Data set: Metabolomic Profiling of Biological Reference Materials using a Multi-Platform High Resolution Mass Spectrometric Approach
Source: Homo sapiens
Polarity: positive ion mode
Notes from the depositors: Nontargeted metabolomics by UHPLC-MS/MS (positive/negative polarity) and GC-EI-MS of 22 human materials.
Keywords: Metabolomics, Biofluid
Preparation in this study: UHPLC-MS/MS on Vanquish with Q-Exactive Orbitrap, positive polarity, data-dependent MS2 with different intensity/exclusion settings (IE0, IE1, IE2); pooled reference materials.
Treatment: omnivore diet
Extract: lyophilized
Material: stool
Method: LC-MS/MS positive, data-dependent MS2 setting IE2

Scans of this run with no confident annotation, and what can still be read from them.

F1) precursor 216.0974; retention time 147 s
216.097 999 precursor
114.066 811 C4H8N3O+
180.065 331
198.074 214
74.060 135 C3H8NO+
152.070 120
198.112 119
155.044 50 C6H7N2O3+ (C2H7NO lost)
188.103 49 C7H14N3O3+ (CO lost)
62.060 40 C2H8NO+
170.093 38 C7H12N3O2+ (CH2O2 lost)
180.102 23
151.063 21
84.080 17
ID: Likely formula C8H13N3O4 ([M+H]+, ion C8H14N3O4+). (p = 0.72)

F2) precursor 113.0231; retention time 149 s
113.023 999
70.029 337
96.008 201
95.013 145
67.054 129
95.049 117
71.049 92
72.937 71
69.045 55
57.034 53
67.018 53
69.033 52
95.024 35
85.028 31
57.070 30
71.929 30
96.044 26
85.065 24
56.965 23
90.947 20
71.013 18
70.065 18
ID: Ion formula C5H5O3+; adduct and structure open. This scan alone may not settle the call.

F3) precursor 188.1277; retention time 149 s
188.128 999 precursor
142.086 198 C7H12NO2+ (C2H6O lost)
170.063 45
128.071 31 C6H10NO2+ (C3H8O lost)
170.080 26
114.091 18 C6H12NO+ (C3H6O2 lost)
170.118 13 C9H16NO2+ (H2O lost)
88.021 13
144.102 13 C7H14NO2+ (C2H4O lost)
155.066 12
140.038 11
70.065 10 C4H8N+
ID: Likely formula C9H17NO3 ([M+H]+, ion C9H18NO3+). (p = 0.81)

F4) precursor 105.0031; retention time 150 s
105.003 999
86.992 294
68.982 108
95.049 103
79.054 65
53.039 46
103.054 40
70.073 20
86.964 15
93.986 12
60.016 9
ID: Precursor loses H2O to 86.992, 2 H2O to 68.982. No formula scored well. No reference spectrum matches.

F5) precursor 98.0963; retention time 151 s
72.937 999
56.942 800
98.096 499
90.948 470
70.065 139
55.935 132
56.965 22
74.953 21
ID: Ion formula C6H12N+; adduct and structure open. Some main peaks are unassigned, so the spectrum may be mixed.

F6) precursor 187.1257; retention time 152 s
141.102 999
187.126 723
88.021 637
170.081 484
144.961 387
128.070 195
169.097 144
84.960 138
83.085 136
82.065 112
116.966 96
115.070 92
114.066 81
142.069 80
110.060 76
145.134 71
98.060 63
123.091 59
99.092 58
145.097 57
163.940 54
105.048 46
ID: Fragments with one fitting formula: 99.092 C5H11N2+, 83.085 C6H11+, 82.065 C5H8N+. No formula scored well. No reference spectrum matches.

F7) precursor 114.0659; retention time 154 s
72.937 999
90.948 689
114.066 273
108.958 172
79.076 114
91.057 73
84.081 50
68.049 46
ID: Ion formula C4H8N3O+; adduct and structure open. This scan alone may not settle the call. Some main peaks are unassigned, so the spectrum may be mixed.

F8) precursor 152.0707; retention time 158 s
152.070 999 precursor
110.060 176 C6H8NO+ (C2H2O lost)
80.049 48 C5H6N+ (C3H4O2 lost)
124.039 36 C6H6NO2+ (C2H4 lost)
134.060 35 C8H8NO+ (H2O lost)
106.065 24 C7H8N+ (CH2O2 lost)
107.960 24
92.082 20
124.076 14 C7H10NO+ (CO lost)
63.077 13
106.072 13
79.054 12 C6H7+ (C2H3NO2 lost)
84.113 11
61.929 10
ID: Tentatively Acetaminophen, CC(=O)Nc1ccc(O)cc1 (C8H9NO2, [M+H]+). This scan alone may not settle the call. (p = 0.67).
Ranked candidates for C8H9NO2 [M+H]+: Acetaminophen, CC(=O)Nc1ccc(O)cc1 (67%); not listed (33%)

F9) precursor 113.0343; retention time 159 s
113.034 999 precursor
70.029 292 C3H4NO+ (HNCO lost)
96.008 168 C4H2NO2+ (NH3 lost)
95.024 23 C4H3N2O+ (H2O lost)
ID: Likely Uracil, O=c1cc[nH]c(=O)[nH]1 (C4H4N2O2, [M+H]+). Likely class: Diazines. (p = 0.80).
Ranked candidates for C4H4N2O2 [M+H]+: Uracil, O=c1cc[nH]c(=O)[nH]1 (80%); not listed (20%)

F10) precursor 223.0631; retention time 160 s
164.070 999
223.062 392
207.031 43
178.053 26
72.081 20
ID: Reads as siloxane background ion. This scan alone may not settle the call. (p = 0.93)

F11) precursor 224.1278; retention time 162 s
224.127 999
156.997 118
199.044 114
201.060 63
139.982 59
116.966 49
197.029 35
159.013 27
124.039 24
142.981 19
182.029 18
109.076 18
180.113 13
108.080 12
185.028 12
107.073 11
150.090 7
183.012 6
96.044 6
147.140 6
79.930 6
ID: Fragments with one fitting formula: 124.039 C6H6NO2+, 108.080 C7H10N+, 96.044 C5H6NO+. No formula scored well. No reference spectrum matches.

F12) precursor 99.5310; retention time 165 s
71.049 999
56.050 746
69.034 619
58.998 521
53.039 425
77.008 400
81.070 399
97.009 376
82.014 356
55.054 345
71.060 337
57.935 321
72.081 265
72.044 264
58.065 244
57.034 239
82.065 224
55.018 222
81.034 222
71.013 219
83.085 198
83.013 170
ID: No formula scored well. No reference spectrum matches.

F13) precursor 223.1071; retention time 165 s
223.107 999 precursor
123.055 593 C6H7N2O+
101.060 412 C5H9O2+
55.054 102 C4H7+
83.049 67 C5H7O+
207.032 18
59.049 17
198.048 15
ID: [M]+ of C11H15N2O3; a weak lead is 5-(3-carbamoylpyridin-1-ium-1-yl)pentanoic acid, NC(=O)c1ccc[n+](CCCCC(=O)O)c1 or something close to it. (p = 0.52).
Ranked candidates for C11H15N2O3 [M]+: 5-(3-carbamoylpyridin-1-ium-1-yl)pentanoic acid, NC(=O)c1ccc[n+](CCCCC(=O)O)c1 (47%); 5-(4-carbamoylpyridin-1-ium-1-yl)pentanoic acid, NC(=O)c1cc[n+](CCCCC(=O)O)cc1 (12%); not listed (41%)

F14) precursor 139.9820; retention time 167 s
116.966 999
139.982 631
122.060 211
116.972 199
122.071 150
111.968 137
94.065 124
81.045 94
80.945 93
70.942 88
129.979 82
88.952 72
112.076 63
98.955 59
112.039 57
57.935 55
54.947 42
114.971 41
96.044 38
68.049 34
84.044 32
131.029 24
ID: Reads as inorganic or metal-containing ion. (p = 0.80)

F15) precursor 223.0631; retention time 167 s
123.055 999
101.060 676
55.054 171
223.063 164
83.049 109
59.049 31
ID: Reads as metal adduct ion. This scan alone may not settle the call. (p = 0.94)

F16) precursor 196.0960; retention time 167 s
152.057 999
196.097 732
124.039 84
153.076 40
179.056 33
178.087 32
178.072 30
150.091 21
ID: Tentative composition C10H14NO3+. This scan alone may not settle the call.

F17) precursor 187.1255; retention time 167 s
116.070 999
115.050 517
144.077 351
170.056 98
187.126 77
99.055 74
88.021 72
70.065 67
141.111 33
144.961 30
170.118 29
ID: Fragments with one fitting formula: 70.065 C4H8N+. No formula scored well. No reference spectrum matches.

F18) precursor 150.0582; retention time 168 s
104.053 999 C4H10NS+ (CH2O2 lost)
122.019 785
56.050 683 C3H6N+ (C2H6O2S lost)
105.963 672
133.031 662 C5H9O2S+ (NH3 lost)
150.055 391
61.011 367 C2H5S+ (C3H7NO2 lost)
102.055 297 C4H8NO2+ (CH4S lost)
99.003 266
107.073 227
132.003 193
90.903 178
131.930 117
87.026 113 C4H7S+ (CH5NO2 lost)
65.975 73
ID: Likely Methionine, CSCCC(N)C(=O)O (C5H11NO2S, [M+H]+). Likely class: Carboxylic acids and derivatives. (p = 0.89).
Ranked candidates for C5H11NO2S [M+H]+: Methionine, CSCCC(N)C(=O)O (89%); not listed (11%)

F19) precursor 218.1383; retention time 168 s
218.138 999 precursor
203.025 163
200.128 162 C10H18NO3+ (H2O lost)
154.123 125 C9H16NO+ (CH2O2 + H2O lost)
172.133 78 C9H18NO2+ (CH2O2 lost)
88.075 63 C4H10NO+
172.096 59 C8H14NO3+ (C2H6O lost)
158.081 58 C7H12NO3+ (C3H8O lost)
85.065 51 C5H9O+
126.055 51
172.060 37
200.091 34
87.044 31 C4H7O2+
84.080 24 C5H10N+
200.146 21
144.065 19 C6H10NO3+ (C4H10O lost)
200.054 18
84.044 16 C4H6NO+
92.081 16
138.056 16 C7H8NO2+ (C3H12O2 lost)
203.993 15
70.065 13 C4H8N+
ID: Ion formula C10H20NO4+; adduct and structure open. (p = 0.99)

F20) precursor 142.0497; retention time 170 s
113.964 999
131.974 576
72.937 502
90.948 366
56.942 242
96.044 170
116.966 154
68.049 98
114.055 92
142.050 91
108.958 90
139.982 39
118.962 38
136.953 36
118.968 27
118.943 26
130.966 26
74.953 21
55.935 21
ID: Ion formula C6H8NO3+; adduct and structure open. This ion alone may not settle the call. Some main peaks are unassigned, so the spectrum may be mixed.

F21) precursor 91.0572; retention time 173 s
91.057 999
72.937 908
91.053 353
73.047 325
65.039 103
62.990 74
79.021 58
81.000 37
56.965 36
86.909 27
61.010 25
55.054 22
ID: Precursor loses H2O to 73.047. No formula scored well. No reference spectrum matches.

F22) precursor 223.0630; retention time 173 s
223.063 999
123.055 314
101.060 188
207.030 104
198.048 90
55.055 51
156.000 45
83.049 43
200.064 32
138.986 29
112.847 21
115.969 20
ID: Reads as siloxane background ion. This scan alone may not settle the call. (p = 0.93)
